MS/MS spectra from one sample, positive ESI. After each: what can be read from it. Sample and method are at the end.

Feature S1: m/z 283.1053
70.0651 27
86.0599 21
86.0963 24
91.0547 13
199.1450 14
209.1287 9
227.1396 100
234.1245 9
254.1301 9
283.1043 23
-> Composition C14H16N2NaO3+; not identified further. Another ion of the same compound would help confirm this. It comes off at 7.0 min.

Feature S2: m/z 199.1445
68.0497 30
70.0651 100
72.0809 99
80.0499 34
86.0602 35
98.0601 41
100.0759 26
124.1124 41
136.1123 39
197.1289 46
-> Ion C10H19N2O2+, likely [M+H]+ of C10H18N2O2; structure open. It comes off at 6.9 min.
Peaks:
68.0497: C4H6N+
70.0651: C4H8N+
72.0809: C4H10N+
80.0499: C5H6N+
86.0602: C4H8NO+
98.0601: C5H8NO+
100.0759: C5H10NO+ loss of C5H9NO
124.1124: C8H14N+ loss of C2H5NO2
136.1123: C9H14N+ loss of CH5NO2

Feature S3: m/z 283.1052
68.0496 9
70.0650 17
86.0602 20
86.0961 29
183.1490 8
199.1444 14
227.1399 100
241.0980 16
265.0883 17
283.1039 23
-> Composition C14H16N2NaO3+; not identified further. Another ion of the same compound would help confirm this. It comes off at 7.0 min.

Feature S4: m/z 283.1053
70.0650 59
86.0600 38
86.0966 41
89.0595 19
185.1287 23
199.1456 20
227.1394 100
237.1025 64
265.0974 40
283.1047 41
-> Composition C14H16N2NaO3+; not identified further. Another ion of the same compound would help confirm this. It comes off at 7.1 min.

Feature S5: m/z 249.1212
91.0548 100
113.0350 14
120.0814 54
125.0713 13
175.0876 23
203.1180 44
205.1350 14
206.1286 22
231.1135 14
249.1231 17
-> Ion formula probably C11H18N2NaO3+. Another ion of the same compound would help confirm this. It comes off at 6.8 min.
Peaks:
91.0548: C7H7+
113.0350: C4H5N2O2+
120.0814: C8H10N+
125.0713: C6H9N2O+
175.0876: C10H11N2O+ loss of CH7NaO2
249.1231: precursor

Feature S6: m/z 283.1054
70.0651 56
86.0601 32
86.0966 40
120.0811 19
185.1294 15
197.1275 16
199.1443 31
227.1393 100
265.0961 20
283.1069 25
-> Composition C14H16N2NaO3+; not identified further. Class: Carboxylic acids and derivatives. Another ion of the same compound would help confirm this. It comes off at 7.1 min.
Peaks:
70.0651: C4H8N+
86.0601: C4H8NO+
86.0966: C5H12N+
120.0811: C8H10N+
265.0961: C14H14N2NaO2+ loss of H2O
283.1069: precursor

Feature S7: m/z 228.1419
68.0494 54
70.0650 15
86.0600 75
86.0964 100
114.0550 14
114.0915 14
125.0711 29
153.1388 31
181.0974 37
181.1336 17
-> [M+H]+ of C11H18N2O3; a weak lead is cyclo(L-Leu-L-4-Hyp), CC(C)CC1NC(=O)C2CC(O)CN2C1=O or something close to it. Class: Carboxylic acids and derivatives. The selected precursor is its M+1 isotope peak. It comes off at 6.7 min.

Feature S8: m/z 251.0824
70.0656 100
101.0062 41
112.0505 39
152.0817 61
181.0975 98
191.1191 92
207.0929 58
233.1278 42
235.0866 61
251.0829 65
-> [M+Na]+ of C10H16N2O2S; a weak lead is cyclo(methionylpropyl), CSCCC1NC(=O)C2CCCN2C1=O or something close to it. Another ion of the same compound would help confirm this. It comes off at 7.3 min.
Peaks:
70.0656: C4H8N+
101.0062: C4H5OS+
181.0975: C9H13N2O2+ loss of CH3NaS
207.0929: C9H16N2NaS+ loss of CO2
251.0829: precursor

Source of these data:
Acquired on: maXis
Preparation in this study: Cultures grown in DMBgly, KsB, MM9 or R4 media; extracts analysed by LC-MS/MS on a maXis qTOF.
Sample: run type: medium control; medium: KsB
Project: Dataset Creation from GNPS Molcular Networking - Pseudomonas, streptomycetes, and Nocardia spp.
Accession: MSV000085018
